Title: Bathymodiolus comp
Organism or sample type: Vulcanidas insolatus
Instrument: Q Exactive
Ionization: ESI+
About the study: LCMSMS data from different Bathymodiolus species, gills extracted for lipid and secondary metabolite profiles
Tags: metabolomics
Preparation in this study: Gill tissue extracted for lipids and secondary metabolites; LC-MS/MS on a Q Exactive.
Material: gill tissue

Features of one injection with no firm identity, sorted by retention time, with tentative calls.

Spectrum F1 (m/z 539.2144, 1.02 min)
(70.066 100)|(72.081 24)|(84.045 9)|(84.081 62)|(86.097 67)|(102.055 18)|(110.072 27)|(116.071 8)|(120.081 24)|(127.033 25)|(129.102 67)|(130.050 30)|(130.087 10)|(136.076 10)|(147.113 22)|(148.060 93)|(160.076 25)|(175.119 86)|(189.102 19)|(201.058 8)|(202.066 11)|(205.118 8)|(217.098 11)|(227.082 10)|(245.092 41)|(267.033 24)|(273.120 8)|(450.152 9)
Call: By mass alone: 147.113 C6H15N2O2+, 136.076 C8H10NO+, 130.087 C6H12NO2+, 130.050 C5H8NO3+, 129.102 C6H13N2O+, 120.081 C8H10N+, 116.071 C5H10NO2+, 110.072 C5H8N3+, 102.055 C4H8NO2+, 86.097 C5H12N+, 84.081 C5H10N+, 84.045 C4H6NO+, 72.081 C4H10N+, 70.066 C4H8N+. Possible markers: 120.081 (phenylalanine immonium), 110.072 (histidine immonium), 86.097 (leucine or isoleucine immonium).

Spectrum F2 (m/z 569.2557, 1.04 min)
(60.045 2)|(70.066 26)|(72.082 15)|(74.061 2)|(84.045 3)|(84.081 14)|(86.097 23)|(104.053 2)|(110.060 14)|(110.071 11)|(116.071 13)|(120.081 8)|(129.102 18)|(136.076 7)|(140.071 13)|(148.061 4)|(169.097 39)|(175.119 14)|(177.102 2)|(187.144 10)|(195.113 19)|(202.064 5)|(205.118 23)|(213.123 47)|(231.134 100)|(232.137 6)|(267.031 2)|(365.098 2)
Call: By mass alone: 140.071 C7H10NO2+, 136.076 C8H10NO+, 129.102 C6H13N2O+, 120.081 C8H10N+, 116.071 C5H10NO2+, 110.071 C5H8N3+, 110.060 C6H8NO+, 86.097 C5H12N+, 84.081 C5H10N+, 72.082 C4H10N+, 70.066 C4H8N+. Possible markers: 86.097 (leucine or isoleucine immonium), 70.066 (proline immonium).

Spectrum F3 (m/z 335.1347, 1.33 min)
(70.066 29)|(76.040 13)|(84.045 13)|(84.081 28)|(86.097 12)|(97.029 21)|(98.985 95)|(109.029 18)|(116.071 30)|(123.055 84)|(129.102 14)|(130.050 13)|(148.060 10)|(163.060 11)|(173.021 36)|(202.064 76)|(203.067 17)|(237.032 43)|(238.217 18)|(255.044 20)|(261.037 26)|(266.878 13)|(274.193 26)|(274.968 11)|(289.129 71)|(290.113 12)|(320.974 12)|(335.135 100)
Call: Mass differences fit CH3NO to 290.113, CH2O2 to 289.129. By mass alone: 130.050 C5H8NO3+, 129.102 C6H13N2O+, 123.055 C6H7N2O+, 116.071 C5H10NO2+, 109.029 C6H5O2+, 97.029 C5H5O2+, 86.097 C5H12N+, 84.081 C5H10N+, 84.045 C4H6NO+, 76.040 C2H6NO2+, 70.066 C4H8N+. Possible markers: 84.081 (lysine or pipecolate immonium), 70.066 (proline immonium).

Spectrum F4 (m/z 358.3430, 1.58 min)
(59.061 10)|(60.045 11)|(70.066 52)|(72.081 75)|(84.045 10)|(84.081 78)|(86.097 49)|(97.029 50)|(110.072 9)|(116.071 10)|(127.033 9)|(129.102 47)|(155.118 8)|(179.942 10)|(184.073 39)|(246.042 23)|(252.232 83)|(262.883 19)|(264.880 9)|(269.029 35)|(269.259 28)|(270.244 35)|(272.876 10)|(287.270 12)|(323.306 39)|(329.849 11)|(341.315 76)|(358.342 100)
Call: Mass differences fit H2O + NH3 to 323.306. By mass alone: 129.102 C6H13N2O+, 116.071 C5H10NO2+, 110.072 C5H8N3+, 97.029 C5H5O2+, 86.097 C5H12N+, 84.081 C5H10N+, 72.081 C4H10N+, 70.066 C4H8N+, 59.061 C2H7N2+. Possible markers: 84.081 (lysine or pipecolate immonium), 70.066 (proline immonium).

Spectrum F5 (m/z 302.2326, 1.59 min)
(60.082 2)|(85.029 11) = C4H5O2+|(240.232 100) = C15H30NO+|(241.236 31)|(242.239 2)|(243.159 3)|(302.232 5) = C16H32NO4+ (precursor)
Call: Ion formula probably C16H32NO4+.
Candidates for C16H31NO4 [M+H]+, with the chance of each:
  O-2,6-dimethylheptanoyl-(R)-carnitine, CC(C)CCCC(C)C(=O)OC(CC(=O)[O-])C[N+](C)(C)C: 0.14
  none of these: 0.86

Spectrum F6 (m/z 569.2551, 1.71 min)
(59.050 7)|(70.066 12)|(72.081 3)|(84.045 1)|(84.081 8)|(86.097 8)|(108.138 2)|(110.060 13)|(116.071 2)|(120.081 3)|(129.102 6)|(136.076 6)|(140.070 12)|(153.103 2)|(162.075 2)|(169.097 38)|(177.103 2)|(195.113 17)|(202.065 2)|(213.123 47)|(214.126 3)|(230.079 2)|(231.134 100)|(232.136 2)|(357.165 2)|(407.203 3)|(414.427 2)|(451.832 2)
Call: By mass alone: 136.076 C8H10NO+, 110.060 C6H8NO+, 86.097 C5H12N+, 84.081 C5H10N+.

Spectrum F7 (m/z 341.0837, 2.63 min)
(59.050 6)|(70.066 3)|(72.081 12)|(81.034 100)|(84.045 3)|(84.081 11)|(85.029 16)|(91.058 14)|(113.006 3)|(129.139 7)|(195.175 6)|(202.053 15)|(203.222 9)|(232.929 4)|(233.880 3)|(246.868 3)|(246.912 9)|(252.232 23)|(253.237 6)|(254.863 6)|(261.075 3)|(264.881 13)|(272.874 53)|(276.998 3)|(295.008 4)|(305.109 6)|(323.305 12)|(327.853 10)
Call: By mass alone: 129.139 C7H17N2+, 85.029 C4H5O2+, 84.081 C5H10N+, 81.034 C5H5O+, 72.081 C4H10N+.

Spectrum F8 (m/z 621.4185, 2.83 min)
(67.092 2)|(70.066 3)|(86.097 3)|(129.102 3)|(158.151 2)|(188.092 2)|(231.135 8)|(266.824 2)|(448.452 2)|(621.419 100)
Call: By mass alone: 129.102 C6H13N2O+, 86.097 C5H12N+, 70.066 C4H8N+. Possible markers: 86.097 (leucine or isoleucine immonium), 70.066 (proline immonium).
